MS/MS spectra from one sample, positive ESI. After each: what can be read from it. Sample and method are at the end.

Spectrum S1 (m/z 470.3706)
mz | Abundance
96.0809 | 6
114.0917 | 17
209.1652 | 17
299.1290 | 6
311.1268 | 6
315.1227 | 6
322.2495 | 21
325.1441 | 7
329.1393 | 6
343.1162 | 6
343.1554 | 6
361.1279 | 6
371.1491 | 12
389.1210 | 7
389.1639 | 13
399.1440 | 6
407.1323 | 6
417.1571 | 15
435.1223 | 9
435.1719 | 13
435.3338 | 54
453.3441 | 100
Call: [M+NH4]+ of C24H44N4O4; a weak lead is O=C1CCCCCNC(=O)CCCCCNC(=O)CCCCCNC(=O)CCCCCN1 or something close to it. Retention 4.4 min.
Candidates for C24H44N4O4 [M+NH4]+, with the chance of each: O=C1CCCCCNC(=O)CCCCCNC(=O)CCCCCNC(=O)CCCCCN1, p=0.27; other, p=0.73
Annotated peaks: 96.0809 C6H10N+; 114.0917 C6H12NO+; 209.1652 C12H21N2O+; 322.2495 C18H32N3O2+; 435.3338 C24H43N4O3+ (H2O + NH3 lost); 453.3441 C24H45N4O4+ (NH3 lost)

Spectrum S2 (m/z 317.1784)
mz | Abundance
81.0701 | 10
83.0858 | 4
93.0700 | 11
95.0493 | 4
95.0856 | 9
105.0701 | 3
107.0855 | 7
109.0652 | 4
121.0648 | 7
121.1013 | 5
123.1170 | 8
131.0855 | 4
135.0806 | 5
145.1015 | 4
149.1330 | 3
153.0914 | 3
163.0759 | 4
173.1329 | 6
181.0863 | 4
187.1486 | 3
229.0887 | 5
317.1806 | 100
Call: Candidate ion formulas, none certain: C16H29O4S+ (100% of fragment height). If right, neutral C16H28O4S, [M+H]+. Assuming C16H29O4S+: assigned ions: 229.0887 C11H17O3S+, 187.1486 C14H19+, 181.0863 C10H13O3+, 173.1329 C13H17+, 163.0759 C10H11O2+, 153.0914 C9H13O2+, 149.1330 C11H17+, 145.1015 C11H13+, 135.0806 C9H11O+, 131.0855 C10H11+, 123.1170 C9H15+, 121.1013 C9H13+, 121.0648 C8H9O+, 109.0652 C7H9O+, 107.0855 C8H11+, 105.0701 C8H9+, 95.0856 C7H11+, 95.0493 C6H7O+, 93.0700 C7H9+, 83.0858 C6H11+, 81.0701 C6H9+. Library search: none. Retention 4.4 min.

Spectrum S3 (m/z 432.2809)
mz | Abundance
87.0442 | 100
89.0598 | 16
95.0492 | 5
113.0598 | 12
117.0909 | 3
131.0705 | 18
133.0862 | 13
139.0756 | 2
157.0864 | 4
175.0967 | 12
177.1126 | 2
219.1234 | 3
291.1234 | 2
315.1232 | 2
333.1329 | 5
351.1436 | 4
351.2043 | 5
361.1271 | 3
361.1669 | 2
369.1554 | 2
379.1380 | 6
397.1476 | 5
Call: [M+NH4]+ of C18H38O10, probably Nonaethylene glycol, OCCOCCOCCOCCOCCOCCOCCOCCOCCO. Likely class: Organooxygen compounds. Retention 4.5 min.
Candidates for C18H38O10 [M+NH4]+, with the chance of each: Nonaethylene glycol, OCCOCCOCCOCCOCCOCCOCCOCCOCCO, p=0.77; other, p=0.23
Annotated peaks: 87.0442 C4H7O2+; 89.0598 C4H9O2+ from *CCOCCO; 95.0492 C6H7O+; 113.0598 C6H9O2+; 131.0705 C6H11O3+; 133.0862 C6H13O3+ from *CCOCCOCCO; 157.0864 C8H13O3+; 175.0967 C8H15O4+

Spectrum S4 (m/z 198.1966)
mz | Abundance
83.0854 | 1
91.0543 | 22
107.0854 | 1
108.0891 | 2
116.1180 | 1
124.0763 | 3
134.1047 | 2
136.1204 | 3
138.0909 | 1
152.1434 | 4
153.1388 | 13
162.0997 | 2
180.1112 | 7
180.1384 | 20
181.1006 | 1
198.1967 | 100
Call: Precursor loses C2H7N to 153.1388. Fragments with one fitting formula: 153.1388 C9H17N2+, 152.1434 C10H18N+, 116.1180 C5H14N3+, 83.0854 C6H11+. No formula scored well. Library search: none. Retention 4.6 min.

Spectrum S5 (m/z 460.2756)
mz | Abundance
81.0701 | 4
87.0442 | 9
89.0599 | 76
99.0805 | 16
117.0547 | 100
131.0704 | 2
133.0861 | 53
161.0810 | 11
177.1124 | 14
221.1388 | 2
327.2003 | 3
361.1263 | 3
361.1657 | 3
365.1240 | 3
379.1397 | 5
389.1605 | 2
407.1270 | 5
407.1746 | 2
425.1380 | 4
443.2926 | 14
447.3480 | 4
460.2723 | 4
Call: [M+NH4]+ of C19H38O11, probably COC(=O)COCCOCCOCCOCCOCCOCCOCCOCCO. Retention 4.6 min.
Candidates for C19H38O11 [M+NH4]+, with the chance of each: COC(=O)COCCOCCOCCOCCOCCOCCOCCOCCO, p=0.71; O=C(O)CCOCCOCCOCCOCCOCCOCCOCCOCCO, p=0.05; other, p=0.24
Annotated peaks: 81.0701 C6H9+; 87.0442 C4H7O2+; 89.0599 C4H9O2+ from *CCOCCO; 99.0805 C6H11O+; 117.0547 C5H9O3+; 133.0861 C6H13O3+ from *CCOCCOCCO; 161.0810 C7H13O4+; 177.1124 C8H17O4+ from *CCOCCOCCOCCO; 460.2723 C19H42NO11+ precursor

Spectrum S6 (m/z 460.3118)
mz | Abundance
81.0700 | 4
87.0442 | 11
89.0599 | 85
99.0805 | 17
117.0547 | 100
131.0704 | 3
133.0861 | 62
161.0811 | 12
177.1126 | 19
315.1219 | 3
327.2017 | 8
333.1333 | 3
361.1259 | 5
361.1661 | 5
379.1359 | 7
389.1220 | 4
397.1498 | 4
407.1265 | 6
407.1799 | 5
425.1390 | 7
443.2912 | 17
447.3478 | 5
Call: Likely formula C20H42O10 ([M+NH4]+, ion C20H46NO10+). Retention 4.6 min.
Annotated peaks: 81.0700 C6H9+; 87.0442 C4H7O2+; 89.0599 C4H9O2+; 99.0805 C6H11O+; 117.0547 C5H9O3+; 133.0861 C6H13O3+; 161.0811 C7H13O4+; 177.1126 C8H17O4+; 327.2017 C14H31O8+

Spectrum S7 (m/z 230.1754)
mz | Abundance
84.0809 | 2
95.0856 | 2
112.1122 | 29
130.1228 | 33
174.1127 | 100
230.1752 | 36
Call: [M+H]+ of C12H23NO3, probably Icaridin, CCC(C)OC(=O)N1CCCCC1CCO. Likely class: Piperidines. Retention 4.7 min.
Candidates for C12H23NO3 [M+H]+, with the chance of each: Icaridin, CCC(C)OC(=O)N1CCCCC1CCO, p=0.81; other, p=0.19
Annotated peaks: 112.1122 C7H14N+; 130.1228 C7H16NO+ from *N1CCCCC1CCO; 174.1127 C8H16NO3+ from *OC(=O)N1CCCCC1CCO; 230.1752 C12H24NO3+ precursor

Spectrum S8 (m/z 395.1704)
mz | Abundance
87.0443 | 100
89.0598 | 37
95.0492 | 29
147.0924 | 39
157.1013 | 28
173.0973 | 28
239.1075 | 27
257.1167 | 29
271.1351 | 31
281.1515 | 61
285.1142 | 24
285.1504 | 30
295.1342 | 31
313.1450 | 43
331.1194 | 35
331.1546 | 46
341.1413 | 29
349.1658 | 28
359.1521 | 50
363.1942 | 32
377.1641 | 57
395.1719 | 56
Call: Likely formula C20H26O8 ([M+H]+, ion C20H27O8+). Retention 4.7 min.
Annotated peaks: 87.0443 C4H7O2+; 89.0598 C4H9O2+; 95.0492 C6H7O+; 157.1013 C12H13+; 173.0973 C12H13O+; 257.1167 C16H17O3+; 295.1342 C19H19O3+; 313.1450 C19H21O4+ (CH6O4 lost); 331.1194 C18H19O6+ (C2H8O2 lost); 331.1546 C19H23O5+ (CH2O2 + H2O lost); 349.1658 C19H25O6+ (CH2O2 lost); 395.1719 C20H27O8+ precursor

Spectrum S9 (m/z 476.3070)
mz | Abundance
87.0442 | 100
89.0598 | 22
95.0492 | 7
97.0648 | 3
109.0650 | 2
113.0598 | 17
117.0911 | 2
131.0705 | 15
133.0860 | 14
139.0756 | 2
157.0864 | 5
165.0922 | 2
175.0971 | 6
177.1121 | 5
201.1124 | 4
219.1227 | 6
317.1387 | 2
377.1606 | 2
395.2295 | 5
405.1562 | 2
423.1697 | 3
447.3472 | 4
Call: [M+NH4]+ of C20H42O11, probably decaethylene glycol, OCCOCCOCCOCCOCCOCCOCCOCCOCCOCCO. Likely class: Organooxygen compounds. Retention 4.8 min.
Candidates for C20H42O11 [M+NH4]+, with the chance of each: decaethylene glycol, OCCOCCOCCOCCOCCOCCOCCOCCOCCOCCO, p=0.73; COC(COCCOCCOCCOCCOCCOCCOCCOCCO)OC, p=0.03; other, p=0.24
Annotated peaks: 87.0442 C4H7O2+; 89.0598 C4H9O2+ from *CCOCCO; 95.0492 C6H7O+; 113.0598 C6H9O2+; 131.0705 C6H11O3+; 133.0860 C6H13O3+ from *CCOCCOCCO; 157.0864 C8H13O3+; 175.0971 C8H15O4+; 177.1121 C8H17O4+ from *CCOCCOCCOCCO; 219.1227 C10H19O5+; 395.2295 C18H35O9+ (C2H11NO2 lost)

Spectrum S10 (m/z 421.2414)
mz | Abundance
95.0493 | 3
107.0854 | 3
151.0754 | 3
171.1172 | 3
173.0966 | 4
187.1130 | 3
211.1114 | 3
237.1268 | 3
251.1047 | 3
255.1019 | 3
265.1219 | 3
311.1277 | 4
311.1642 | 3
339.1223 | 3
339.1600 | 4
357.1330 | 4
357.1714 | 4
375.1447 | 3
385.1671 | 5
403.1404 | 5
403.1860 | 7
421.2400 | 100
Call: Best ion formula, uncertain: C18H38NaO9+. Another ion of the same compound would help confirm this. Retention 4.8 min.

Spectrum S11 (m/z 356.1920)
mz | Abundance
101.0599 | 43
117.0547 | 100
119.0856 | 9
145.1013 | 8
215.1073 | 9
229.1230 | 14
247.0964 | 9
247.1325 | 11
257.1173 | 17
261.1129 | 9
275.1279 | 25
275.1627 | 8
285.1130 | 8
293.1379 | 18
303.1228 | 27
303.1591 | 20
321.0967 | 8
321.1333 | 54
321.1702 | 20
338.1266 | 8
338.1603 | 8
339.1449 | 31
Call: [M+NH4]+ of C14H26O9; a weak lead is COC(=O)COCCOCCOCCOCCOCC(=O)OC or something close to it. Some main peaks are unassigned, so the spectrum may be mixed. Retention 4.8 min.

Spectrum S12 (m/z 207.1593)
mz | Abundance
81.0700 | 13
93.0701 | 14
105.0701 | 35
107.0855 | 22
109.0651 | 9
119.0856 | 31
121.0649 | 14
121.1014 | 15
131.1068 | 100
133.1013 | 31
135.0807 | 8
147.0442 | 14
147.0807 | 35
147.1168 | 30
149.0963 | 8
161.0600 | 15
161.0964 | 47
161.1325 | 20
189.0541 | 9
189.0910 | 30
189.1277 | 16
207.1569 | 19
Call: Composition C10H23O4+; not identified further. May be an in-source fragment. Retention 4.8 min.

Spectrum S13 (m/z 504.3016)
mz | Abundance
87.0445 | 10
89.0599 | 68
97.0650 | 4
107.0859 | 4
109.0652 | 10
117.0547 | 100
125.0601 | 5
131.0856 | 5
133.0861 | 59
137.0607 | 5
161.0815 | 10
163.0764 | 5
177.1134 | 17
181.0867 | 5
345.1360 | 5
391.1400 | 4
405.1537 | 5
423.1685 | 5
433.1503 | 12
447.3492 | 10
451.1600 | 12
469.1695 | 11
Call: [M+NH4]+ of C21H42O12; a weak lead is COC(=O)COCCOCCOCCOCCOCCOCCOCCOCCOCCO or something close to it. Likely class: Carboxylic acids and derivatives. Retention 4.8 min.
Candidates for C21H42O12 [M+NH4]+, with the chance of each: COC(=O)COCCOCCOCCOCCOCCOCCOCCOCCOCCO, p=0.30; other, p=0.70
Annotated peaks: 87.0445 C4H7O2+; 89.0599 C4H9O2+; 97.0650 C6H9O+; 107.0859 C8H11+; 109.0652 C7H9O+; 117.0547 C5H9O3+; 125.0601 C7H9O2+; 131.0856 C10H11+; 133.0861 C6H13O3+; 137.0607 C8H9O2+; 161.0815 C7H13O4+; 163.0764 C10H11O2+; 181.0867 C10H13O3+

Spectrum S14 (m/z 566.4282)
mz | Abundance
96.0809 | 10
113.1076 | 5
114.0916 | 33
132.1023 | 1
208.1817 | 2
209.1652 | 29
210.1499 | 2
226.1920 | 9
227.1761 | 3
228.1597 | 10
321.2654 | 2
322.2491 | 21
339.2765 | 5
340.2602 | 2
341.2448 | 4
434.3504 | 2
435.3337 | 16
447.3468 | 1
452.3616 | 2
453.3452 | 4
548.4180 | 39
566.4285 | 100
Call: [M+H]+ of C30H55N5O5; best candidate, uncertain: O=C1CCCCCNC(=O)CCCCCNC(=O)CCCCCNC(=O)CCCCCNC(=O)CCCCCN1. Retention 4.9 min.
Candidates for C30H55N5O5 [M+H]+, with the chance of each: O=C1CCCCCNC(=O)CCCCCNC(=O)CCCCCNC(=O)CCCCCNC(=O)CCCCCN1, p=0.58; other, p=0.42
Annotated peaks: 96.0809 C6H10N+; 113.1076 C6H13N2+; 114.0916 C6H12NO+; 208.1817 C12H22N3+; 209.1652 C12H21N2O+; 210.1499 C12H20NO2+; 226.1920 C12H24N3O+; 227.1761 C12H23N2O2+; 228.1597 C12H22NO3+; 321.2654 C18H33N4O+; 322.2491 C18H32N3O2+; 339.2765 C18H35N4O2+; 340.2602 C18H34N3O3+; 341.2448 C18H33N2O4+; 434.3504 C24H44N5O2+; 435.3337 C24H43N4O3+; 453.3452 C24H45N4O4+; 548.4180 C30H54N5O4+ (H2O lost); 566.4285 C30H56N5O5+ precursor

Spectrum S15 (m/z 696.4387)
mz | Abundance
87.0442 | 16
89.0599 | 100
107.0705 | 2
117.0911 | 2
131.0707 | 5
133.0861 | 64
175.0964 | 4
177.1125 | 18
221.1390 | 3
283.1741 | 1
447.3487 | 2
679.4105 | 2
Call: [M+NH4]+ of C30H62O16, probably HO-PEG15-OH, OCCOCCOCCOCCOCCOCCOCCOCCOCCOCCOCCOCCOCCOCCOCCO. Likely class: Organooxygen compounds. Retention 4.9 min.
Candidates for C30H62O16 [M+NH4]+, with the chance of each: HO-PEG15-OH, OCCOCCOCCOCCOCCOCCOCCOCCOCCOCCOCCOCCOCCOCCOCCO, p=0.89; other, p=0.11
Annotated peaks: 87.0442 C4H7O2+; 89.0599 C4H9O2+ from *CCOCCO; 131.0707 C6H11O3+; 133.0861 C6H13O3+ from *CCOCCOCCO; 177.1125 C8H17O4+ from *CCOCCOCCOCCO

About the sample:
Organism listed for the study: Coral reef
Study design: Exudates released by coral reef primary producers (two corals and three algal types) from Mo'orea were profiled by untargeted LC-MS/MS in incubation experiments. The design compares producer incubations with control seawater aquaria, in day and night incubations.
Sample metadata: material: seawater exudate (dissolved organic matter); setting: coral reef, Mo'orea (mesocosm incubation)
Dataset: IIN - Coral Reef Metabolites Moorea
Keywords: GNPS, iin, coral reef, Moorea
